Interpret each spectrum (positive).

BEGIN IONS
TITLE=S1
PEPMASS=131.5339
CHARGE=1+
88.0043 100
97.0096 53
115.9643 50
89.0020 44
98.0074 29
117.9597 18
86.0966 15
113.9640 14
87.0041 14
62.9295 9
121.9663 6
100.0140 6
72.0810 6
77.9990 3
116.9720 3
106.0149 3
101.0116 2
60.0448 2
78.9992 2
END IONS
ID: Unknown. Observed at 395 s.

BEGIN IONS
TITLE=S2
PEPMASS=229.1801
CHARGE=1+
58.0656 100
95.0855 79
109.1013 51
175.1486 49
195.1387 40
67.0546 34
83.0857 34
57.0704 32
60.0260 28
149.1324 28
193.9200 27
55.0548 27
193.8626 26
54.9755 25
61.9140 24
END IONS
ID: Best ion formula, uncertain: C13H25O3+. (p = 0.79). Observed at 269 s.
Peaks: 55.0548 C4H7+; 57.0704 C4H9+; 67.0546 C5H7+; 83.0857 C6H11+; 95.0855 C7H11+; 109.1013 C8H13+; 149.1324 C11H17+; 175.1486 C13H19+; 195.1387 C12H19O2+

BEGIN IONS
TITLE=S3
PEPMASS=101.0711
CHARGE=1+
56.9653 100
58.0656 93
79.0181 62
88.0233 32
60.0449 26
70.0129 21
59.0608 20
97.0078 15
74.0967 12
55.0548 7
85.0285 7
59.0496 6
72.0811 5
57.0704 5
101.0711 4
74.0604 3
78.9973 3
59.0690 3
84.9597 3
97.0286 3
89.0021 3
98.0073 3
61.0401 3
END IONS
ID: C4H9N2O+; most likely C4H8N2O as [M+H]+. No structure assigned. Some main peaks are unassigned, so the spectrum may be mixed. Observed at 162 s.

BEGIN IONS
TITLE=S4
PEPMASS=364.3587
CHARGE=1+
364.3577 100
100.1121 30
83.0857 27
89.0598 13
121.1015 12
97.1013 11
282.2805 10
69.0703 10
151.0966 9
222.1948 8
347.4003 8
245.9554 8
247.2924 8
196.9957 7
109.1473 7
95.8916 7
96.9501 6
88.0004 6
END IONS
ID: Ion formula C24H46NO+; adduct and structure open. This scan alone may not settle the call. (p = 0.91). Observed at 451 s.
Peaks: 69.0703 C5H9+; 83.0857 C6H11+; 97.1013 C7H13+; 100.1121 C6H14N+; 121.1015 C9H13+; 282.2805 C18H36NO+; 364.3577 precursor

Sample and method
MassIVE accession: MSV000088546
